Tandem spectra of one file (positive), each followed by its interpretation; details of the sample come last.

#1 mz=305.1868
{"peak_list": [[55.0550, 4], [81.0705, 9, "C6H9+"], [83.0862, 6, "C6H11+"], [95.0859, 10, "C7H11+"], [107.0862, 7, "C8H11+"], [109.1011, 6, "C8H13+"], [121.1016, 4], [126.0915, 8, "C7H12NO+"], [133.1014, 5, "C10H13+"], [135.1171, 6, "C10H15+"], [138.0914, 8, "C8H12NO+"], [149.1330, 5, "C11H17+"], [161.1329, 5, "C12H17+"], [163.1482, 8, "C12H19+"], [166.0862, 9, "C9H12NO2+"], [180.1018, 100, "C10H14NO2+"], [181.1046, 7], [241.1224, 8, "C16H17O2+"], [245.1645, 5, "C15H21N2O+"], [269.1888, 4], [269.2258, 8], [287.2368, 11]]}
-> Best ion formula, uncertain: C17H25N2O3+. A better scan would help confirm this. Retention time: 3.8 min.

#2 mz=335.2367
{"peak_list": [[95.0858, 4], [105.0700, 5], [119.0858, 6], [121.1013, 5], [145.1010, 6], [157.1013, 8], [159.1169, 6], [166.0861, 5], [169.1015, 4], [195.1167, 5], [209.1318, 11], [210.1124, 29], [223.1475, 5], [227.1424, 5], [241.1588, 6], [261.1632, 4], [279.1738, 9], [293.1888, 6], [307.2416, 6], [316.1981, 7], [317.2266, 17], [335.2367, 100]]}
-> Likely calcium adduct ion: CaC18H35N2O+. Retention time: 3.8 min.

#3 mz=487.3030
{"peak_list": [[50.0704, 3], [83.0861, 5, "C6H11+"], [107.0853, 5, "C8H11+"], [134.9515, 5], [178.0975, 7, "C9H12N3O+"], [196.1082, 45, "C9H14N3O2+"], [320.0837, 5], [379.2625, 5], [447.2725, 8, "C22H35N6O4+"], [487.3032, 100, "precursor"]]}
-> Best ion formula, uncertain: C25H39N6O4+. A better scan would help confirm this. Retention time: 3.7 min.

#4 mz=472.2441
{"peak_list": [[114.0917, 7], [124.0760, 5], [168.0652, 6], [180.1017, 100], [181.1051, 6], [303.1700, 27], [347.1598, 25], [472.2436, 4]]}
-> Fragments with one fitting formula: 124.0760 C7H10NO+, 114.0917 C6H12NO+. No confident formula. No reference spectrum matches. Retention time: 3.7 min.

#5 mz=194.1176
{"peak_list": [[56.0457, 2], [56.9655, 3], [58.0659, 19, "C3H8N+"], [105.0703, 2, "C8H9+"], [111.9683, 2], [135.0440, 51, "C8H7O2+"], [155.0933, 2], [176.1134, 2], [189.0436, 5], [194.1175, 100, "precursor"]]}
-> [M]+ of C11H16NO2; best candidate, uncertain: (4-carboxyphenyl)methyl-trimethylazanium, C[N+](C)(C)Cc1ccc(C(=O)O)cc1. Retention time: 3.7 min.
Structure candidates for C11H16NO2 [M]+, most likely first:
(4-carboxyphenyl)methyl-trimethylazanium, C[N+](C)(C)Cc1ccc(C(=O)O)cc1 56%
(3-carboxyphenyl)methyl-trimethylazanium, C[N+](C)(C)Cc1cccc(C(=O)O)c1 6%
none of these 38%

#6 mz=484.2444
{"peak_list": [[154.8300, 3], [269.1289, 4], [280.0898, 3], [359.1599, 100, "C19H23N2O5+"], [360.1642, 11], [360.2581, 4], [484.2430, 5, "precursor"]]}
-> Best ion formula, uncertain: C26H34N3O6+. Retention time: 3.7 min.

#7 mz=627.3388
{"peak_list": [[77.0038, 6], [180.1022, 11, "C10H14NO2+"], [301.1522, 6], [311.9454, 6], [359.1607, 12, "C19H23N2O5+"], [377.1704, 100, "C19H25N2O6+"], [378.1762, 10], [466.2335, 13, "C26H32N3O5+"], [484.2438, 13, "C26H34N3O6+"], [502.2546, 21, "C26H36N3O7+"]]}
-> Best ion formula, uncertain: C33H47N4O8+. Retention time: 3.7 min.

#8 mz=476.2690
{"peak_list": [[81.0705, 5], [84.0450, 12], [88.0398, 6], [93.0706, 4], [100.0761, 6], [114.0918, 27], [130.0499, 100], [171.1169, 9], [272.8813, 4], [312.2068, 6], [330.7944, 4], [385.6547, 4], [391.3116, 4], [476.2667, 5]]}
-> Fragments with one fitting formula: 171.1169 C13H15+, 130.0499 C5H8NO3+, 114.0918 C6H12NO+, 100.0761 C5H10NO+, 88.0398 C3H6NO2+, 84.0450 C4H6NO+, 81.0705 C6H9+. Ranked ion formulas (unconfirmed): C23H44NO5P2+ 0.20. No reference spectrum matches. Retention time: 3.7 min.

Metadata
Sample origin: Rattus norvegicus
Acquired on: Q Exactive
Preparation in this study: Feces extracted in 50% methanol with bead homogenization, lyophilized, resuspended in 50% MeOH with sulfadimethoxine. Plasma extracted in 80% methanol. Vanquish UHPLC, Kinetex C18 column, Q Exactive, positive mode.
Sample: sleep: sleep deprivation; strain: Sprague Dawley; extract: methanol-water methanol-water (1:1); method: C18 reverse phase, positive mode, Q Exactive; material: feces; time: time point 3; treatment: control diet; latitude and longitude as deposited: 42.06 N, 87.67 W
Data set: ONR Primary - Stool and Plasma
Accession: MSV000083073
